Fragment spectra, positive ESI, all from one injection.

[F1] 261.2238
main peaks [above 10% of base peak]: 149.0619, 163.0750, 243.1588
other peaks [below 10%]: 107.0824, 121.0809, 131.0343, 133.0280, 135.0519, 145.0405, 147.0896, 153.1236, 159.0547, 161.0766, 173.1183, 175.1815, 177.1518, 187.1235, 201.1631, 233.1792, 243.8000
Best ion formula, uncertain: C18H29O+. This scan alone may not settle the call. Some main peaks are unassigned, so the spectrum may be mixed. Eluted at 1434 s.

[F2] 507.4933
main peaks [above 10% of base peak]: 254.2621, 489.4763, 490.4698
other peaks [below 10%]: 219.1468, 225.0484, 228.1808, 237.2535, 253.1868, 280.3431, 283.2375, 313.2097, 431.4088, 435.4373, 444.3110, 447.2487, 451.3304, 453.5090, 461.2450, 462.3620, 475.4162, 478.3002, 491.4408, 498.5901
Best ion formula, uncertain: C32H63N2O2+. (p = 0.69). Eluted at 1439 s.

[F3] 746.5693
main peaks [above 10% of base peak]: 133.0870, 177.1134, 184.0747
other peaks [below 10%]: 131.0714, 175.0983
Tentatively CCCCCCCCCCCCCOCCOCCOCCOCCOCCOCCOCCOCCOCCOCCOCCOCCO or a related isomer (C37H76O13, [M+NH4]+). (p = 0.56). Eluted at 1439 s.
Chance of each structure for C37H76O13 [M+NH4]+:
  CCCCCCCCCCCCCOCCOCCOCCOCCOCCOCCOCCOCCOCCOCCOCCOCCO 0.56
  something else 0.44

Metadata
Species: Mus musculus
MS platform: LTQ Orbitrap Velos
Preparation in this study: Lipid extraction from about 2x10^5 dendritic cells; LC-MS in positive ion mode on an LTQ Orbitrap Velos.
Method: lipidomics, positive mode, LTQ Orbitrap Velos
Material: dendritic cells
Treatment: mock inoculum
Time: 12 h
Study: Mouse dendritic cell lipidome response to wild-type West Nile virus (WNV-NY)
